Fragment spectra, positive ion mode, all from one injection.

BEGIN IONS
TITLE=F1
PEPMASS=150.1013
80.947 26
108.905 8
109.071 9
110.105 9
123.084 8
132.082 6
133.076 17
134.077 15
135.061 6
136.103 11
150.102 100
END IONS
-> Tentative composition C8H12N3+. This scan alone may not settle the call. Observed at 14.6 min.

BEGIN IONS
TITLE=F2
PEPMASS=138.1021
96.057 5 C4H6N3+
98.059 3
122.082 3
138.102 100 C7H12N3+ precursor
END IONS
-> [M+H]+ of C7H11N3, probably Isaxonine, CC(C)Nc1ncccn1. Observed at 14.6 min.
Possible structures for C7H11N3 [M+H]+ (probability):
  71% Isaxonine, CC(C)Nc1ncccn1
  29% not listed

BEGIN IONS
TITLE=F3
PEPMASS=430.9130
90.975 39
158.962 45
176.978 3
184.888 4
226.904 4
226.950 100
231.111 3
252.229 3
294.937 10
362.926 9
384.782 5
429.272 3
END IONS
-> Reads as inorganic or metal-containing ion. Observed at 14.6 min.

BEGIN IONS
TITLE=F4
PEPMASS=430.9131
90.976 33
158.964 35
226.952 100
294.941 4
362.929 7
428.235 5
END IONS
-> Reads as inorganic or metal-containing ion. Observed at 14.6 min.

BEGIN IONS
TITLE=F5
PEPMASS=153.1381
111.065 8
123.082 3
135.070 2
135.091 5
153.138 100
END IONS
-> Tentative composition C9H17N2+. Observed at 14.6 min.

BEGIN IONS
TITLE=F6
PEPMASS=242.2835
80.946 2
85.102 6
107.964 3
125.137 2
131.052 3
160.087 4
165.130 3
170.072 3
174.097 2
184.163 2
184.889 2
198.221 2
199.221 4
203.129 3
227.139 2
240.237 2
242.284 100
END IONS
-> Tentative composition C16H36N+. Observed at 14.6 min.

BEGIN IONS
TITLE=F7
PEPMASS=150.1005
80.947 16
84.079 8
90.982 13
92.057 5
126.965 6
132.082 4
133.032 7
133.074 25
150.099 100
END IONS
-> Neutral losses: NH3 to 133.074. By mass alone: 84.079 C5H10N+. Observed at 14.5 min.

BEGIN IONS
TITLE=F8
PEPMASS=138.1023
83.061 3 C4H7N2+
96.081 3 C6H10N+
109.076 3 C6H9N2+
132.940 4
138.102 100 C7H12N3+ precursor
END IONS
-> Likely formula C7H11N3 ([M+H]+, ion C7H12N3+). Observed at 14.6 min.
Possible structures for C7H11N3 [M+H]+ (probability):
  10% 2,3,4,4a,5,8-hexahydropyrido[3,4-d]pyrimidine, C1=NCC2=NCNCC2C1
  4% 2,3-dimethyl-6,6a-dihydro-3aH-pyrrolo[2,3-d]imidazole, CC1=NC2CC=NC2N1C
  3% 3,5,6,7-tetrahydro-2H-imidazo[1,2-a][1,4]diazepine, C1=NCCCN2CCN=C12
  83% not listed

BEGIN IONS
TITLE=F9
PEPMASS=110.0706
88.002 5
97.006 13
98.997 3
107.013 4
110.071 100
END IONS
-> Composition C5H8N3+; not identified further. This scan alone may not settle the call. Observed at 14.6 min.

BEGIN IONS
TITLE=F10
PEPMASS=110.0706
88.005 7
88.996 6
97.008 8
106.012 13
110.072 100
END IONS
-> Likely formula C5H7N3 ([M+H]+, ion C5H8N3+). Observed at 14.5 min.

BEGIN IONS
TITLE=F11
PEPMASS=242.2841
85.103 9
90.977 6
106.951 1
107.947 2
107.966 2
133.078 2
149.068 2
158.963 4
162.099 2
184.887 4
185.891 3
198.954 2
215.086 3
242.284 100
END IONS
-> Composition C16H36N+; not identified further. Observed at 14.6 min.

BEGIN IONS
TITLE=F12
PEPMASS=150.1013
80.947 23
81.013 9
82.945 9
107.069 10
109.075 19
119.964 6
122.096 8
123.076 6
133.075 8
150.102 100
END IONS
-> Composition C8H12N3+; not identified further. Observed at 14.5 min.

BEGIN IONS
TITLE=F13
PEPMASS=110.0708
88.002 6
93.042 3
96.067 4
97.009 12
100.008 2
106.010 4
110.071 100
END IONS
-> Likely formula C5H7N3 ([M+H]+, ion C5H8N3+). Observed at 14.5 min.

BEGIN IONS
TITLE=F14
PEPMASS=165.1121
79.051 6
83.060 10 C4H7N2+
93.044 5 C5H5N2+
106.069 8
106.910 5
123.090 15
124.088 19 C6H10N3+
125.088 8
135.080 5
147.089 9
148.086 19 C8H10N3+
149.067 7
165.112 100 C8H13N4+ precursor
END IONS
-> Tentative composition C8H13N4+. This scan alone may not settle the call. Observed at 14.6 min.

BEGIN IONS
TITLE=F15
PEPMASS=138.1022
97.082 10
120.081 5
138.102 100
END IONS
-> Tentative composition C7H12N3+. This scan alone may not settle the call. Observed at 14.6 min.

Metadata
Sample origin: Citrus sinensis
Acquired on: maXis 4G
Preparation in this study: Plant tissue extracted with ethanol; LC-MS on a Bruker maXis 4G QTOF, samples run in plates.
Sample metadata: health: Sick; hlb disease rating: 4.5; strain: Ruby Red; genotype: rootstock: 897 (Cleo x Flying Dragon Trifoliate); material: Leaf
Data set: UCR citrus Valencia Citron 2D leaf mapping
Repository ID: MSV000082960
